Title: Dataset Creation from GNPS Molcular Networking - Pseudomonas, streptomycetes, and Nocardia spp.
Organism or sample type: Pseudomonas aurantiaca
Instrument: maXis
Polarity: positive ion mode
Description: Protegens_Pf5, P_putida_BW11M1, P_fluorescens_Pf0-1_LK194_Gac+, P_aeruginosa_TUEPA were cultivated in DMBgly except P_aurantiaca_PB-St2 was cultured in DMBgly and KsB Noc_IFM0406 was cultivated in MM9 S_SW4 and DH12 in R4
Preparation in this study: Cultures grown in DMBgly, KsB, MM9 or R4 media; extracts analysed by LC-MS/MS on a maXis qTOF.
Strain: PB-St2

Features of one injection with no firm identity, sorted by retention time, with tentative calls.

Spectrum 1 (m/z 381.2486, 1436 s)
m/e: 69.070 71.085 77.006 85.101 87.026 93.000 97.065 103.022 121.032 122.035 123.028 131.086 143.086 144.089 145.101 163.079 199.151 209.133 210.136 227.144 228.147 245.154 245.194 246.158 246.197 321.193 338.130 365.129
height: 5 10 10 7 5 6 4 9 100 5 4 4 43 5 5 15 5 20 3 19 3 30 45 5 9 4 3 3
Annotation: Fragments with one fitting formula: 143.086 C11H11+, 85.101 C6H13+, 71.085 C5H11+, 69.070 C5H9+. No confident formula. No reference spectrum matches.

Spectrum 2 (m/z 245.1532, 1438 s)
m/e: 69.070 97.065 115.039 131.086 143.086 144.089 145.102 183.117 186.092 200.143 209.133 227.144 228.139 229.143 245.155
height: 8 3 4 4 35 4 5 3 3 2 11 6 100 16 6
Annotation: Best ion formula, uncertain: C16H21O2+. Some main peaks are unassigned, so the spectrum may be mixed.

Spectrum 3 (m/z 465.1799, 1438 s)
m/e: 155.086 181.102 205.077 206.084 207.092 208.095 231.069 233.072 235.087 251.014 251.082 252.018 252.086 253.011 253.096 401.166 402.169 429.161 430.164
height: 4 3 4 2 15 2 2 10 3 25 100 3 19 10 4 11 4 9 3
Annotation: Precursor loses CH2O2 + H2O to 401.166. Ranked ion formulas (unconfirmed): C21H29N4O6S+ (score 0.10, explains 97%). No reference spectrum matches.

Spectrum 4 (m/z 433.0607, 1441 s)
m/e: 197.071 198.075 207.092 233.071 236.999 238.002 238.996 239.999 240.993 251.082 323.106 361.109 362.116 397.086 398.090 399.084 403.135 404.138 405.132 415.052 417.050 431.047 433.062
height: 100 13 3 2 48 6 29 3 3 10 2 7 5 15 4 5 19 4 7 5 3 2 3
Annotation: Precursor loses HCl to 397.086. Ranked ion formulas (unconfirmed): C17H16ClF2N2O7+ (score 0.18, explains 69%). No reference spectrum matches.

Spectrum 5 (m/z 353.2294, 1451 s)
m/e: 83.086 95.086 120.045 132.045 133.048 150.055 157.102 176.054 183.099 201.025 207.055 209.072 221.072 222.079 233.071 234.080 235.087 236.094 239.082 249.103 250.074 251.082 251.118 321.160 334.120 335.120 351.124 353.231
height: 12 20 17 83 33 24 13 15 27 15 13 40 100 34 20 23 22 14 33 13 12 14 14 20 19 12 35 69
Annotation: Likely calcium adduct ion: CaC18H37N2S+.

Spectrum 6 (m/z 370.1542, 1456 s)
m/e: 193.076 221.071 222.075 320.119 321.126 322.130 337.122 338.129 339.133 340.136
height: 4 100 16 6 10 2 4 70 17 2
annotation: - [C14H9N2O+ (C9H11NO lost)] - [C22H14N3+ (CH6O2 lost)] [C22H15N3+•] - - [C22H16N3O+ (CH4O lost)] - -
Annotation: Best ion formula, uncertain: C23H20N3O2+.

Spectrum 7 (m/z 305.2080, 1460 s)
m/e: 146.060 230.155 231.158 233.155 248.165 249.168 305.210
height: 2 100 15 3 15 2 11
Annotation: No confident formula. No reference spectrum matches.

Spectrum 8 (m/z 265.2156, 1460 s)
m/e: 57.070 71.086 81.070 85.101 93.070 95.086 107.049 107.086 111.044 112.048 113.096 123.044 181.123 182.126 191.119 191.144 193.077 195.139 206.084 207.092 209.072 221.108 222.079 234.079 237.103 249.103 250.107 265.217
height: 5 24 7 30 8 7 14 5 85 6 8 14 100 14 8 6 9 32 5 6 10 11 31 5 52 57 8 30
annotation: [C4H9+] [C5H11+ (C12H18O2 lost)] [C6H9+ (C11H20O2 lost)] [C6H13+ (C11H16O2 lost)] [C7H9+ (C10H20O2 lost)] [C7H11+ (C10H18O2 lost)] [C7H7O+ (C10H22O lost)] [C8H11+ (C9H18O2 lost)] [C6H7O2+ (C11H22 lost)] - [C7H13O+ (C10H16O lost)] [C7H7O2+ (C10H22 lost)] [C11H17O2+ (C6H12 lost)] - - [C13H19O+ (C4H10O lost)] - [C12H19O2+ (C5H10 lost)] - - - - - - - - - [C17H29O2+ (precursor)]
Annotation: Tentatively Resorstatin, CCCCCCc1c(O)cc(CCCCC)cc1O (C17H28O2, [M+H]+). Likely class: Phenols. A better scan would help confirm this.
Structure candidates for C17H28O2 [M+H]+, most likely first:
- 0.53 Resorstatin, CCCCCCc1c(O)cc(CCCCC)cc1O
- 0.03 4-hexyl-5-pentylbenzene-1,2-diol, CCCCCCc1cc(O)c(O)cc1CCCCC
- 0.44 none of these

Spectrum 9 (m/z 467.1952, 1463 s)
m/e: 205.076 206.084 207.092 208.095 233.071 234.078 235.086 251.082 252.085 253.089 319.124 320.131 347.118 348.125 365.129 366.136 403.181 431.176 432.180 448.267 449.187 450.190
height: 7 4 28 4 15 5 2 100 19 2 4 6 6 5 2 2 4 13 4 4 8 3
annotation: [C14H9N2+] - [C14H11N2+] - [C15H9N2O+] - - [C15H11N2O2+] - - - - [C24H15N2O+ (C5H12O3 lost)] [C21H18NO4+ (C8H9N lost)] - - - [C29H23N2O2+ (2 H2O lost)] - - [C29H25N2O3+ (H2O lost)] -
Annotation: Best ion formula, uncertain: C29H27N2O4+.

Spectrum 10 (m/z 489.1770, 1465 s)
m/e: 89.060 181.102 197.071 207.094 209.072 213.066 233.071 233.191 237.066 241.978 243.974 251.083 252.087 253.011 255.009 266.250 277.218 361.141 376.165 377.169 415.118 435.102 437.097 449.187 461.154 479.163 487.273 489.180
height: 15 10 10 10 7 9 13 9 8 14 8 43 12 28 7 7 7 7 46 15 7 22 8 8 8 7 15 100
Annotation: Fragments with one fitting formula: 89.060 C4H9O2+. No confident formula. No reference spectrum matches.

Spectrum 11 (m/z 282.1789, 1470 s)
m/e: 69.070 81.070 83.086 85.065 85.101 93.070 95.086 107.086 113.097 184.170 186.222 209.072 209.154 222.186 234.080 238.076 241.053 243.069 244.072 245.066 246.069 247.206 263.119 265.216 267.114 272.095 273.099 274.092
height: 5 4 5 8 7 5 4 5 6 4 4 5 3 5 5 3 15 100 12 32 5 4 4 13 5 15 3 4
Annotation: Fragments with one fitting formula: 113.097 C7H13O+, 85.101 C6H13+, 83.086 C6H11+. No confident formula. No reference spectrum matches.

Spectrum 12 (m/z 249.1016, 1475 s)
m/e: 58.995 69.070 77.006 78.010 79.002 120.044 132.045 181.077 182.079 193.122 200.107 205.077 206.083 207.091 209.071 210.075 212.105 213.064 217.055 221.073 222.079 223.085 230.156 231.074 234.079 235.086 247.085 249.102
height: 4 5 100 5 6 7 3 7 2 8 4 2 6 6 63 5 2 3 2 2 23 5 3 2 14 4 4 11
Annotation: Ranked ion formulas (unconfirmed): C8H17N4O3S+ (score 0.11, explains 79%). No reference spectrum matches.

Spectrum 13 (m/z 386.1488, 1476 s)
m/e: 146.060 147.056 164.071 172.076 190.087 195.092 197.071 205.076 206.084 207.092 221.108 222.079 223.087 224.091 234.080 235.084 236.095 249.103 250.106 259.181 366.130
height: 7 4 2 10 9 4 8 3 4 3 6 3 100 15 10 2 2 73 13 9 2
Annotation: Likely calcium adduct ion: CaC16H28NO7+.

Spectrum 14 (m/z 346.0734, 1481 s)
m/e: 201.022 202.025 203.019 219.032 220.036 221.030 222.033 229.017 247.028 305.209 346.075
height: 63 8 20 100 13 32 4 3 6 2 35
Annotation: Likely metal adduct ion.

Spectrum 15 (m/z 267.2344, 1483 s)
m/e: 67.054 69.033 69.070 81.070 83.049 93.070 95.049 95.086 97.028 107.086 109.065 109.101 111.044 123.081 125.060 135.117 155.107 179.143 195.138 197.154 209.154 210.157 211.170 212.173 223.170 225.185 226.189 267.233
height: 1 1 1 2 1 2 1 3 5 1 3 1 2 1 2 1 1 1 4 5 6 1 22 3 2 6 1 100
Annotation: No confident formula. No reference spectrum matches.

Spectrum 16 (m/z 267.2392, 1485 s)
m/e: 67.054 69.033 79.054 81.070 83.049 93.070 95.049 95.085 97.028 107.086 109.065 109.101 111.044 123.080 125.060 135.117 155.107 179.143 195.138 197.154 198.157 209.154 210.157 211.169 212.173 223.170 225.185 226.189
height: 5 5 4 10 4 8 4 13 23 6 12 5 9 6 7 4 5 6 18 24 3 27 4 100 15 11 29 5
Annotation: No confident formula. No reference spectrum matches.

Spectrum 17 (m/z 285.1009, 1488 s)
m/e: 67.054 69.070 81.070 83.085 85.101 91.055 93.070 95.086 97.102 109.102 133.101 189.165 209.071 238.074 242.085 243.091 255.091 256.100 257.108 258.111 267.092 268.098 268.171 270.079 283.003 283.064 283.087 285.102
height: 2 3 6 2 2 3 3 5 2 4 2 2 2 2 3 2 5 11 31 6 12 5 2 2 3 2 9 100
annotation: - - - - - [C7H7+ (C12H6N2O lost)] - - - - - - [C13H9N2O+ (C6H4 lost)] - [C17H10N2+•] [C17H11N2+ (C2H2O lost)] [C18H11N2+ (CH2O lost)] [C18H12N2+•] [C18H13N2+ (CO lost)] - [C19H11N2+ (H2O lost)] - - - - - - [C19H13N2O+ (precursor)]
Annotation: C19H13N2O+; most likely C19H12N2O as [M+H]+. No structure assigned.
Structure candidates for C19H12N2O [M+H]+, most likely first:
- 0.06 5,12-dihydroindolo[2,3-a]acridin-13-one, O=c1c2ccccc2[nH]c2ccc3c4ccccc4[nH]c3c12
- 0.05 5,8-dihydroindolo[3,2-a]acridin-13-one, O=c1c2ccccc2[nH]c2ccc3[nH]c4ccccc4c3c12
- 0.89 none of these

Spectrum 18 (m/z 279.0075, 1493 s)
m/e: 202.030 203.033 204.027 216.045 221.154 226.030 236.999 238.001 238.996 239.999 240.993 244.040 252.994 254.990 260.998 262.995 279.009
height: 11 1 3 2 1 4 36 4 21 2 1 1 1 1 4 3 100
annotation: [C11H7ClN2+•] - - - - [C13H7ClN2+•] [C11H7Cl2N2+ (C2H2O lost)] - - - - - - - [C13H7Cl2N2+ (H2O lost)] - [C13H9Cl2N2O+ (precursor)]
Annotation: C13H9Cl2N2O+; most likely C13H8Cl2N2O as [M+H]+. No structure assigned.

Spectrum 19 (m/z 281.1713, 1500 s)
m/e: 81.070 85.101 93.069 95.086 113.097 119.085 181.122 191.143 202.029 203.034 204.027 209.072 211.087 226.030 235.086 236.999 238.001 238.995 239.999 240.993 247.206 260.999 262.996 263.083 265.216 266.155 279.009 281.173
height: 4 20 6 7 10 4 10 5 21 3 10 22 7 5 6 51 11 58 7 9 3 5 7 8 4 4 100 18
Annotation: Best ion formula, uncertain: C14H26NaO4+. This spectrum alone may not be enough to confirm it. Some main peaks are unassigned, so the spectrum may be mixed.
